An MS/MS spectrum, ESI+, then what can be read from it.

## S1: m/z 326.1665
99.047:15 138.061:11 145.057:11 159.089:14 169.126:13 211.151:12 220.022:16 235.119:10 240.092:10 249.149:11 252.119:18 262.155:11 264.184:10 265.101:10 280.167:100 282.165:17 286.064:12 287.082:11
Ion formula probably C15H24N3O5+. A better scan would help confirm this. Eluted at 129 s.

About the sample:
Sample origin: Homo sapiens
Acquired on: maXis
Sample metadata: clinical group: healthy; material: skin swab, chest; time: Week 4; method: reverse phase C18, positive ESI, Maxis Impact II
Project: Lululemon clothes study
